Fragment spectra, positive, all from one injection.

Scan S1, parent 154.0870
strong (>30%): 108.081 [C7H10N+ loss of CH2O2] 154.086 [precursor]
medium (5-30%): 81.056 88.024 95.083 97.029 [C5H5O2+ loss of C3H7N] 107.087 109.085 132.046
weak (<5%): 131.064
-> C8H12NO2+; most likely C8H11NO2 as [M+H]+. No structure assigned. Estimated probability 0.74. Retention time: 182 s.

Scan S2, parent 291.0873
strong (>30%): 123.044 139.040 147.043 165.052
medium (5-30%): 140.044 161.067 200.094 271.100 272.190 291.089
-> Tentatively epicatechin, Oc1cc(O)c2c(c1)OC(c1ccc(O)c(O)c1)C(O)C2 or a related isomer (C15H14O6, [M+H]+). Retention time: 161 s.

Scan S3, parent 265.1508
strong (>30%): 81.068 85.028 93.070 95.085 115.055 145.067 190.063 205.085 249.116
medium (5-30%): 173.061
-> Fragments with one fitting formula: 95.085 C7H11+, 93.070 C7H9+, 85.028 C4H5O2+. Formula: undetermined. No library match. Retention time: 174 s.

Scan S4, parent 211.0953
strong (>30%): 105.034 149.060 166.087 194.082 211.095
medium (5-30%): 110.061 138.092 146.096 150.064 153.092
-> Best ion formula, uncertain: C9H16NaO4+. A better scan would help confirm this. Retention time: 179 s.

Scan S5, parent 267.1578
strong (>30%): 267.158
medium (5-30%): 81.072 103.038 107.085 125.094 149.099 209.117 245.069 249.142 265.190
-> Formula: undetermined. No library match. Retention time: 179 s.

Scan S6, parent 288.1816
strong (>30%): 82.065 [C5H8N+] 128.072 174.076 [C7H12NO4+ loss of C7H14O]
medium (5-30%): 119.087 133.103 165.091 217.127 242.177 [C13H24NO3+ loss of CH2O2] 266.086 288.180 [precursor]
-> C14H26NO5+; most likely C14H25NO5 as [M+H]+. No structure assigned. A better scan would help confirm this. Estimated probability 0.78. Retention time: 170 s.

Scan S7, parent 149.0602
strong (>30%): 149.060 [precursor]
medium (5-30%): 105.034 [C7H5O+ loss of C2H4O]
weak (<5%): 77.038 82.028 91.054 [C7H7+ loss of C2H2O2] 106.035 117.032 126.047 140.990 147.059
-> C9H9O2+; most likely C9H8O2 as [M+H]+. No structure assigned. Estimated probability 0.87. Retention time: 173 s.
Possible structures for C9H8O2 [M+H]+ (probability): 2,4-benzodioxepine, C1=c2ccccc2=COCO1 0.09 | Vinyl benzoate, C=COC(=O)c1ccccc1 0.09 | other 0.82

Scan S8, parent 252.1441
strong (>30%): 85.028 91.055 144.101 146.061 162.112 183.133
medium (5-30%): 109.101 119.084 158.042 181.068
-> Fragments with one fitting formula: 91.055 C7H7+. Commonly read as 91.055 (benzyl or tropylium), though other structures fit. Formula: undetermined. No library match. Retention time: 169 s.

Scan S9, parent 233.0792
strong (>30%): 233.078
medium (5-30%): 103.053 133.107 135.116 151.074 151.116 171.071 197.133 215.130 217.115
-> Best ion formula, uncertain: C11H14NaO4+. A better scan would help confirm this. Much of the strong signal is not assigned to this ion. Retention time: 177 s.

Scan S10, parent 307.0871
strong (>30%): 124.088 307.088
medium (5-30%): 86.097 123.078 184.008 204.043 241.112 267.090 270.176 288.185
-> C13H15N4O3S+; most likely C13H14N4O3S as [M+H]+. No structure assigned. Retention time: 167 s.

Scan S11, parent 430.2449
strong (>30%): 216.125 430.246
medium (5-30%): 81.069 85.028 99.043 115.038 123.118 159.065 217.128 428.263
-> Best ion formula, uncertain: C21H36NO8+. The call may need more than this one scan. Retention time: 175 s.

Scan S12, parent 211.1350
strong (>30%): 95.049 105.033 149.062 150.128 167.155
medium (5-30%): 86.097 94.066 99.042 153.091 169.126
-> Fragments with one fitting formula: 150.128 C10H16N+. Formula: undetermined. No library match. Retention time: 166 s.

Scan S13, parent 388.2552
strong (>30%): 89.058 133.086 [C6H13O3+ (*CCOCCOCCO)] 177.112 [C8H17O4+ (*CCOCCOCCOCCO)] 371.229 [C16H35O9+ loss of NH3]
medium (5-30%): 86.096 175.105 207.140 216.088 254.149 327.200
-> Likely Octaethylene glycol, OCCOCCOCCOCCOCCOCCOCCOCCO (C16H34O9, [M+NH4]+). Estimated probability 0.85. Retention time: 164 s.
Possible structures for C16H34O9 [M+NH4]+ (probability): Octaethylene glycol, OCCOCCOCCOCCOCCOCCOCCOCCO 0.85 | other 0.15

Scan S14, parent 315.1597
strong (>30%): 149.061 [C9H9O2+ loss of C10H14O2] 211.076 [C14H11O2+ loss of C5H12O2] 279.140
medium (5-30%): 105.034 [C7H5O+] 150.064 199.076 [C13H11O2+ loss of C6H12O2] 225.093 [C15H13O2+ loss of C4H10O2] 237.092 [C16H13O2+ loss of C3H10O2] 253.126 280.145
-> C19H23O4+; most likely C19H22O4 as [M+H]+. No structure assigned. Estimated probability 0.82. Retention time: 169 s.
Possible structures for C19H22O4 [M+H]+ (probability): Oc1ccc2cc1Oc1ccc(cc1)CCC(O)CC(O)CC2 0.11 | other 0.89

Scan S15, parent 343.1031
strong (>30%): 137.060 [C8H9O2+] 163.076 [C10H11O2+ loss of C5H8O7] 181.051 [C9H9O4+ loss of C6H10O5]
medium (5-30%): 85.027 105.033 [C7H5O+] 122.036 [C7H6O2+•] 133.066 241.145 325.096 341.193
-> Tentatively COc1cc(C(=O)OCC2OC(O)C(O)C(O)C2O)cc(OC)c1O or a related isomer (C15H20O10, [M+H-H2O]+). A better scan would help confirm this. Estimated probability 0.50. Retention time: 172 s.
Possible structures for C15H20O10 [M+H-H2O]+ (probability): COc1cc(C(=O)OCC2OC(O)C(O)C(O)C2O)cc(OC)c1O 0.24 | Benzoic acid + 1O, 2MeO, O-Hex, COc1cc(C(=O)OC2OC(CO)C(O)C(O)C2O)cc(OC)c1O 0.07 | COc1cc(C(=O)OC2C(O)OC(CO)C(O)C2O)cc(OC)c1O 0.04 | COc1cc(C(=O)OC2C(O)C(O)OC(CO)C2O)cc(OC)c1O (in silico) 0.03 | other 0.62

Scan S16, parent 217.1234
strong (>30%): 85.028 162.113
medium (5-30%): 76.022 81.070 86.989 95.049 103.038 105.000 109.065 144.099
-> Fragments with one fitting formula: 85.028 C4H5O2+, 81.070 C6H9+. Formula: undetermined. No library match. Retention time: 170 s.

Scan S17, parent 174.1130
strong (>30%): 86.097 [C5H12N+ loss of C3H4O3] 128.108 [C7H14NO+ loss of CH2O2] 132.102 [C6H14NO2+ loss of C2H2O]
medium (5-30%): 87.101 95.085 [C7H11+ loss of CH5NO3] 119.085 128.073 146.078 156.099 174.115
-> Tentatively N-acetyl-l-leucine, CC(=O)NC(CC(C)C)C(=O)O or a related isomer (C8H15NO3, [M+H]+). A better scan would help confirm this. Estimated probability 0.59. Retention time: 169 s.
Possible structures for C8H15NO3 [M+H]+ (probability): N-acetyl-l-leucine, CC(=O)NC(CC(C)C)C(=O)O 0.59 | N-Acetyl-allo-isoleucine, CCC(C)C(NC(C)=O)C(=O)O 0.06 | N-acetyl-d-norleucine, CCCCC(NC(C)=O)C(=O)O 0.05 | other 0.30

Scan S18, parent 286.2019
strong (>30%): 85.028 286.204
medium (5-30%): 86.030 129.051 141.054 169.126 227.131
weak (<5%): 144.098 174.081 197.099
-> Fragments with one fitting formula: 85.028 C4H5O2+. Candidate ion formulas, none certain: C15H28NO4+, score 0.11. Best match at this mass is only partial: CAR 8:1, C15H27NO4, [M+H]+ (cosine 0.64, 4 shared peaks). Retention time: 181 s.

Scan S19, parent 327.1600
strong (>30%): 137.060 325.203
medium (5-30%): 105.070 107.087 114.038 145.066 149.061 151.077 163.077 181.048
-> The ion is C20H23O4+. Retention time: 173 s.

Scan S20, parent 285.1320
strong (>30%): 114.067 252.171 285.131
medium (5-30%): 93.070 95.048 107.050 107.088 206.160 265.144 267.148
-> The ion is C12H22NaO6+. This ion alone may not settle the call. Retention time: 175 s.

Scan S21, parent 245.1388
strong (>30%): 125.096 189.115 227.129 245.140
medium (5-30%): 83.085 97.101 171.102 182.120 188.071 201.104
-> Neutral losses: H2O to 227.129, C6H10O5 to 83.085. Fragments with one fitting formula: 171.102 C9H15O3+, 125.096 C8H13O+, 97.101 C7H13+. Formula: undetermined. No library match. Retention time: 175 s.

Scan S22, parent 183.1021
strong (>30%): 123.081 [C8H11O+ loss of C2H4O2] 125.060 [C7H9O2+ loss of C3H6O] 137.097 [C9H13O+ loss of CH2O2] 153.056 [C8H9O3+ loss of C2H6] 165.091 [C10H13O2+ loss of H2O] 183.103 [precursor]
medium (5-30%): 97.064 99.044 [C5H7O2+ loss of C5H8O] 154.063 [C8H10O3+•] 155.109
-> C10H15O3+; most likely C10H14O3 as [M+H]+. No structure assigned. Estimated probability 0.85. Retention time: 162 s.

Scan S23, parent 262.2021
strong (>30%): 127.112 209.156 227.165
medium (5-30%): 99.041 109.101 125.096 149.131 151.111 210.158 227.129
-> Best ion formula, uncertain: C13H28NO4+. A better scan would help confirm this. Retention time: 176 s.

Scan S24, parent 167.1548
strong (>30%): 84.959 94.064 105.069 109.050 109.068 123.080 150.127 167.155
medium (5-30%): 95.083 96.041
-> Best ion formula, uncertain: C10H19N2+. Retention time: 168 s.

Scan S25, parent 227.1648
strong (>30%): 109.101 [C8H13+ loss of C5H10O3] 123.080 [C8H11O+ loss of C5H12O2] 127.111 [C8H15O+ loss of C5H8O2] 151.113 209.155 [C13H21O2+ loss of H2O]
medium (5-30%): 99.079 110.105 133.101 [C10H13+ loss of C3H10O3] 149.060 191.145
-> C13H23O3+; most likely C13H22O3 as [M+H]+. No structure assigned. Estimated probability 0.88. Retention time: 175 s.
Possible structures for C13H22O3 [M+H]+ (probability): 6,6-dimethyl-2,5,10-undecanetrione, CC(=O)CCCC(C)(C)C(=O)CCC(C)=O 0.19 | other 0.81

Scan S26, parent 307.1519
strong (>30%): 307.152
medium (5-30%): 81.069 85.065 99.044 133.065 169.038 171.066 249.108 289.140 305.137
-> Neutral losses: H2O to 289.140. Fragments with one fitting formula: 85.065 C5H9O+. Formula: undetermined. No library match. Retention time: 182 s.

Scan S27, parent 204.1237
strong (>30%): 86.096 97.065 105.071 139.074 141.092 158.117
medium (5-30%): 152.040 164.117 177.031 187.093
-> The ion is C9H18NO4+. Retention time: 172 s.

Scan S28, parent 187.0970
strong (>30%): 95.086 [C7H11+ loss of C2H4O4] 123.081 [C8H11O+ loss of CH2O2 + H2O]
medium (5-30%): 81.069 96.090 141.091 [C8H13O2+ loss of CH2O2] 147.037 151.076 [C9H11O2+ loss of 2 H2O] 152.060 169.086 [C9H13O3+ loss of H2O] 187.098 [precursor]
-> C9H15O4+; most likely C9H14O4 as [M+H]+. No structure assigned. Estimated probability 0.88. Retention time: 166 s.

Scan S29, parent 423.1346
strong (>30%): 124.087 [C6H10N3+] 423.135 [precursor]
medium (5-30%): 117.058 [C8H7N+•] 118.066 [C8H8N+] 148.076 [C9H10NO+] 167.071 [C9H11O3+] 204.044 223.049 [C5H11N4O4S+] 300.051 [C15H10NO6+ loss of C3H13N3S] 319.122
-> C18H23N4O6S+; most likely C18H22N4O6S as [M+H]+. No structure assigned. A better scan would help confirm this. Estimated probability 0.85. Retention time: 174 s.

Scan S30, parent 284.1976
strong (>30%): 114.066 [C4H8N3O+ loss of C10H18O2] 206.165 [C12H20N3+ loss of C2H6O3] 252.171 [C13H22N3O2+ loss of CH4O] 284.197 [precursor]
medium (5-30%): 79.053 122.073 [C8H10O+•] 123.080 [C8H11O+ loss of C6H15N3O2] 183.101 [C10H15O3+ loss of C4H11N3] 234.162 261.044
-> C14H26N3O3+; most likely C14H25N3O3 as [M+H]+. No structure assigned. A better scan would help confirm this. Estimated probability 0.87. Retention time: 178 s.

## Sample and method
Source: Homo sapiens
Instrument: maXis
Extract: ethanol extraction
Clinical group: rotavirus vaccine non-responder
Recent antibiotic use: <6 months
Material: stool
Dataset: CMI - UVA Fecal Metabolomics 10.11.2018
